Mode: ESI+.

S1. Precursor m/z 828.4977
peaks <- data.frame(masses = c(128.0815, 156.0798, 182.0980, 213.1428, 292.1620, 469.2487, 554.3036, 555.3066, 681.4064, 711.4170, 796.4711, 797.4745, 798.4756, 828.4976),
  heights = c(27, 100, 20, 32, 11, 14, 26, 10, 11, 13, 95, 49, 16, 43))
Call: Neutral losses: CH4O to 796.4711. Fragments with one fitting formula: 128.0815 C5H10N3O+. No confident formula. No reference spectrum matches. Elutes at 2.7 min.

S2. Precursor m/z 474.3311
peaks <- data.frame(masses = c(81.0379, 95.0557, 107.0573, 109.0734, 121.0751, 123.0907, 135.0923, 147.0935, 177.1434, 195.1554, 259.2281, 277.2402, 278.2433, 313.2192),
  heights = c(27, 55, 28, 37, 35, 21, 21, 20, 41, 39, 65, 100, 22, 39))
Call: No confident formula. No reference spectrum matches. Elutes at 2.7 min.

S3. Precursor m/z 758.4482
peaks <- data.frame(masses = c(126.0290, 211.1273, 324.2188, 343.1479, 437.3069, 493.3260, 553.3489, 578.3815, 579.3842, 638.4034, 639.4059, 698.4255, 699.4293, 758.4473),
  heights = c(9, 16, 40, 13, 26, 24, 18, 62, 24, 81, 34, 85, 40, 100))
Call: Neutral losses: C2H4O2 to 698.4255, C6H12O6 to 578.3815. No confident formula. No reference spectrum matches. Elutes at 2.7 min.

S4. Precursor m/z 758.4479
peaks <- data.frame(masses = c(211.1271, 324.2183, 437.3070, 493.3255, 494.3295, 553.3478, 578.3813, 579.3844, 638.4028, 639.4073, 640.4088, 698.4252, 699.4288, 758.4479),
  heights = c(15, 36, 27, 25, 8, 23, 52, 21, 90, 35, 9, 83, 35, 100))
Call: Neutral losses: C2H4O2 to 698.4252, C6H12O6 to 578.3813. No confident formula. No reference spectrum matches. Elutes at 2.7 min.

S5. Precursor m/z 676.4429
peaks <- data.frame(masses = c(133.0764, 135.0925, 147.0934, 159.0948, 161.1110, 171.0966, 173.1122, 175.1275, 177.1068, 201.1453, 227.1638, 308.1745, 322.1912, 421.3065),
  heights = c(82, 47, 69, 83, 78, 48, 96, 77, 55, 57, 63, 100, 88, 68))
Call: Fragments with one fitting formula: 133.0764 C8H9N2+. No confident formula. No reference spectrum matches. Elutes at 3.0 min.

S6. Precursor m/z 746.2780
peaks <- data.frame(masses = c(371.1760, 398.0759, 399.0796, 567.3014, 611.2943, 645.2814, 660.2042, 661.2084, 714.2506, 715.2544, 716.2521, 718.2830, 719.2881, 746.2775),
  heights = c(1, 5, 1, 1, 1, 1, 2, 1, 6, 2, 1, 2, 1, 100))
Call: Neutral losses: CO to 718.2830, CH4O to 714.2506. No confident formula. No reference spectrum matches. Elutes at 3.3 min.

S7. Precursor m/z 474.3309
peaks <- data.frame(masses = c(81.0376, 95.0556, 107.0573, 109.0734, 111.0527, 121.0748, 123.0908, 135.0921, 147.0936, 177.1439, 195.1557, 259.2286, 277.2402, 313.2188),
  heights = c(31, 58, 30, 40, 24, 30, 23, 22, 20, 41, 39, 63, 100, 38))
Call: Fragments with one fitting formula: 135.0921 C8H11N2+. No confident formula. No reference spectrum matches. Elutes at 2.6 min.

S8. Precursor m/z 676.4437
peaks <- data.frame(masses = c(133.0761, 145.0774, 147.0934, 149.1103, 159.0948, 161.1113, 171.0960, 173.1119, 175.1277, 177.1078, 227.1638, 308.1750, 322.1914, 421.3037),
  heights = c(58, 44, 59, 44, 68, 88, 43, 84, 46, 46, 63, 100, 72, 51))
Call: Fragments with one fitting formula: 133.0761 C8H9N2+. No confident formula. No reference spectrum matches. Elutes at 3.0 min.

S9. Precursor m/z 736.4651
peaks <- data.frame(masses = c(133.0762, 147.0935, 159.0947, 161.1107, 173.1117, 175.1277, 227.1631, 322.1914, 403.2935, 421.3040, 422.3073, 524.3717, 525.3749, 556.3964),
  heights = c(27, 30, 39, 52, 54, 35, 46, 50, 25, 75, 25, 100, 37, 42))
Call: Fragments with one fitting formula: 133.0762 C8H9N2+. No confident formula. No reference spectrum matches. Elutes at 2.6 min.

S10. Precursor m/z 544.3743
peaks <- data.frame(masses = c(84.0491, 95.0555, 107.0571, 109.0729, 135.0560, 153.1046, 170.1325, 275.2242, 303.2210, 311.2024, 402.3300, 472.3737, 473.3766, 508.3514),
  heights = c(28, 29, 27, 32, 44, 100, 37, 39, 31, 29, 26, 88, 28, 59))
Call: Neutral losses: 2 H2O to 508.3514. No confident formula. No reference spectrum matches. Elutes at 3.2 min.

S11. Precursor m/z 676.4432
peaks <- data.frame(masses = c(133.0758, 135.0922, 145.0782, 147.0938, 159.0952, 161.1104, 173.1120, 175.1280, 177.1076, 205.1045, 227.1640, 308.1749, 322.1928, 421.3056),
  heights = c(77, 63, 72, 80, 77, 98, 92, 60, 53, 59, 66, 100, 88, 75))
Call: Fragments with one fitting formula: 135.0922 C8H11N2+, 133.0758 C8H9N2+. No confident formula. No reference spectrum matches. Elutes at 3.1 min.

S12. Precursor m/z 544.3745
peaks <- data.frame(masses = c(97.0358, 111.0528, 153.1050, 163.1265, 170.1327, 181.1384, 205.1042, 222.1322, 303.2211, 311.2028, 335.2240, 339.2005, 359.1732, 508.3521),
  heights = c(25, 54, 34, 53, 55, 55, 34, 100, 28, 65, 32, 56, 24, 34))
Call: Neutral losses: 2 H2O to 508.3521. No confident formula. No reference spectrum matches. Elutes at 3.0 min.

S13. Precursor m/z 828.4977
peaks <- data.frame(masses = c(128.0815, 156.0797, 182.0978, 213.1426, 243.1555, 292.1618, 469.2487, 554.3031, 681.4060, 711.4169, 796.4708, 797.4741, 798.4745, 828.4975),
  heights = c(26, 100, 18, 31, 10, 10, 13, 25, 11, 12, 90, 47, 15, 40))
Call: Neutral losses: CH4O to 796.4708. Fragments with one fitting formula: 128.0815 C5H10N3O+. No confident formula. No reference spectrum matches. Elutes at 2.8 min.

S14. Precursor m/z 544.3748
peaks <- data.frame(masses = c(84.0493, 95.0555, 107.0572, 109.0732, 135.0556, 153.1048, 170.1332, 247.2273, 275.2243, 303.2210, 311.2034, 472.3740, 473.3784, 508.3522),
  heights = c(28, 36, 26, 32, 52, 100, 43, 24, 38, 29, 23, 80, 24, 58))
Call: Neutral losses: 2 H2O to 508.3522. No confident formula. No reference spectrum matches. Elutes at 3.2 min.

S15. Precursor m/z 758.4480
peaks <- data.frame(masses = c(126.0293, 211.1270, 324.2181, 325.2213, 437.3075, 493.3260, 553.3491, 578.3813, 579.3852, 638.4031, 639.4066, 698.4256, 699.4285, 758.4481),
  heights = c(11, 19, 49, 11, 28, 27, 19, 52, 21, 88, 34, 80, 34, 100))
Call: Neutral losses: C2H4O2 to 698.4256, C6H12O6 to 578.3813. No confident formula. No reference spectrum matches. Elutes at 2.7 min.

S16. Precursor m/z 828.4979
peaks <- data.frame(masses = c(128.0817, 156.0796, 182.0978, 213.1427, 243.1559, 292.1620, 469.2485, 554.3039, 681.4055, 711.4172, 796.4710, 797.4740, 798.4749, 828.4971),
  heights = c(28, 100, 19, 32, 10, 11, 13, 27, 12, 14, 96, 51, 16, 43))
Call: Neutral losses: CH4O to 796.4710. Fragments with one fitting formula: 128.0817 C5H10N3O+. No confident formula. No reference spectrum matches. Elutes at 2.7 min.

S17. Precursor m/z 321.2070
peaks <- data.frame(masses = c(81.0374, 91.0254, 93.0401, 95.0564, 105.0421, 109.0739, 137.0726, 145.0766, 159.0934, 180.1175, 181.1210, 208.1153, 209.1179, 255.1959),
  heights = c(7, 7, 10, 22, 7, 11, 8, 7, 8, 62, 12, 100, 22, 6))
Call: Fragments with one fitting formula: 145.0766 C9H9N2+. No confident formula. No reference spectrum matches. Elutes at 2.9 min.

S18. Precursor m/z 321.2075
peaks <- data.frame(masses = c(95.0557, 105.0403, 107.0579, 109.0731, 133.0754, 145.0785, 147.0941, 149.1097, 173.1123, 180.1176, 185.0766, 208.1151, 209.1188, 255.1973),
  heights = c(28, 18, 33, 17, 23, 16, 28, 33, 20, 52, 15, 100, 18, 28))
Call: Fragments with one fitting formula: 133.0754 C8H9N2+. No confident formula. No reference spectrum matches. Elutes at 2.9 min.

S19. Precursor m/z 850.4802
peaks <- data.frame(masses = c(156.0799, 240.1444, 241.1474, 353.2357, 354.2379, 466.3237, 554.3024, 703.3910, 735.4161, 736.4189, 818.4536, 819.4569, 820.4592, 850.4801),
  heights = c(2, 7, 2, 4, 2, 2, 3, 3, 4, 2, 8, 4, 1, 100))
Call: Neutral losses: CH4O to 818.4536. No confident formula. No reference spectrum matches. Elutes at 2.7 min.

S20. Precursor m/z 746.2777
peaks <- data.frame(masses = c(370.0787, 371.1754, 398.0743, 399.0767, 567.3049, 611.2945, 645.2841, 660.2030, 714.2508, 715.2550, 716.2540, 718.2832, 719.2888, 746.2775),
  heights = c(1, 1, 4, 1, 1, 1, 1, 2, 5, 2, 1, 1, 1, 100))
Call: Neutral losses: CO to 718.2832, CH4O to 714.2508. No confident formula. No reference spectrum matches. Elutes at 3.3 min.

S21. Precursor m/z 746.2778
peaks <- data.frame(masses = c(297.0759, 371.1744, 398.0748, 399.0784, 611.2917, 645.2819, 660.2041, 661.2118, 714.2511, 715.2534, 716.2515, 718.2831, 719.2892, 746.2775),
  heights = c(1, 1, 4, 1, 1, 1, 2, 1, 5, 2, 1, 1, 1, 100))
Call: Neutral losses: CO to 718.2831, CH4O to 714.2511. No confident formula. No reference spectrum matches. Elutes at 3.2 min.

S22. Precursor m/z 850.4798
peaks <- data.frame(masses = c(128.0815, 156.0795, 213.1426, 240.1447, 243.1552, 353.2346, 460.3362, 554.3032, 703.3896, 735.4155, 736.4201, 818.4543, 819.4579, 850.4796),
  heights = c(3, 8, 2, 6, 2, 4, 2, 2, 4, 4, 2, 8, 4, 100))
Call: Neutral losses: CH4O to 818.4543. Fragments with one fitting formula: 128.0815 C5H10N3O+. No confident formula. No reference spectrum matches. Elutes at 2.7 min.

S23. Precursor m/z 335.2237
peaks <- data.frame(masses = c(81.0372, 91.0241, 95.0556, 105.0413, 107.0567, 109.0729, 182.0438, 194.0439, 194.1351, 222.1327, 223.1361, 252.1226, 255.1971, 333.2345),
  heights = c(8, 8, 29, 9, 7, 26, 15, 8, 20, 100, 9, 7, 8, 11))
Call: No confident formula. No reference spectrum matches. Elutes at 3.2 min.

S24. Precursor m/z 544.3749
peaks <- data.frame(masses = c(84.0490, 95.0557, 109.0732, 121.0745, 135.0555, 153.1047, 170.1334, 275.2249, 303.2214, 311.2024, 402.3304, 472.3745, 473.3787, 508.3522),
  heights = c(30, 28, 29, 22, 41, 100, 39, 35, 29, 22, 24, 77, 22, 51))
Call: Neutral losses: 2 H2O to 508.3522. No confident formula. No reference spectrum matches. Elutes at 3.3 min.

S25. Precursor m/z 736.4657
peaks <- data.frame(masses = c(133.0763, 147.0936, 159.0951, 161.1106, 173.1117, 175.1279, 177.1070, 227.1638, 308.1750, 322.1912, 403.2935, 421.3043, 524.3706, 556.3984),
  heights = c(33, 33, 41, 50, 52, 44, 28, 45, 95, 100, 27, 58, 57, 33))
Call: Fragments with one fitting formula: 133.0763 C8H9N2+. No confident formula. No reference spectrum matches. Elutes at 3.0 min.

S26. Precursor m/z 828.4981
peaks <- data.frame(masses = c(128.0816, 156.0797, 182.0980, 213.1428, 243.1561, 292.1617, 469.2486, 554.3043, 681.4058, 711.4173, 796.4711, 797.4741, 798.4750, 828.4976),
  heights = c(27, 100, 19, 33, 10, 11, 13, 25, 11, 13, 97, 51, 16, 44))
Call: Neutral losses: CH4O to 796.4711. Fragments with one fitting formula: 128.0816 C5H10N3O+. No confident formula. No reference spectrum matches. Elutes at 2.7 min.

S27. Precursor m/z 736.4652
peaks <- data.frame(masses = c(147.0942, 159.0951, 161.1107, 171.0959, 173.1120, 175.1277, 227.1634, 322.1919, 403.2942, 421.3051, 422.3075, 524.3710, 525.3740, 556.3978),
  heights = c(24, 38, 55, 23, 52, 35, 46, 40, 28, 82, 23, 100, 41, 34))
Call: No confident formula. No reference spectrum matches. Elutes at 2.6 min.

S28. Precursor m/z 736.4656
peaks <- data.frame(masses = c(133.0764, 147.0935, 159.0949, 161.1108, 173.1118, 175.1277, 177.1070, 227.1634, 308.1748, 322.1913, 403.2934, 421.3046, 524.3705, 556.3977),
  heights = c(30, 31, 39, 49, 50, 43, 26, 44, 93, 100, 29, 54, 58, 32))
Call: Fragments with one fitting formula: 133.0764 C8H9N2+. No confident formula. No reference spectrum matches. Elutes at 3.0 min.

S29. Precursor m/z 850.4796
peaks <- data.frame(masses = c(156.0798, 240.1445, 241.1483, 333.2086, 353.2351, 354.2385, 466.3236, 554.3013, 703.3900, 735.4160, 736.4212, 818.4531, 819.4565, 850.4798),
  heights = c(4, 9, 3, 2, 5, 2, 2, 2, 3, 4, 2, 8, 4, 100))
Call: Neutral losses: CH4O to 818.4531. No confident formula. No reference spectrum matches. Elutes at 2.7 min.

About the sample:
Sample origin: Moorena bouillonii
Acquired on: impact HD
Study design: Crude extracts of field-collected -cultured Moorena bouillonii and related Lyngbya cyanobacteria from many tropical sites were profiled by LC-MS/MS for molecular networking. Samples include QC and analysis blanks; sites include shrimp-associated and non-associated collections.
Sample metadata: material: cyanobacterial biomass; latitude and longitude as deposited: 13.44 N, 144.64 E; extract: dichloromethane-methanol (2:1); setting: Guam; shrimp association: nonshrimp
Project: Moorena bouillonii extracts
Keywords: Cyanobacterium, Moorena bouillonii
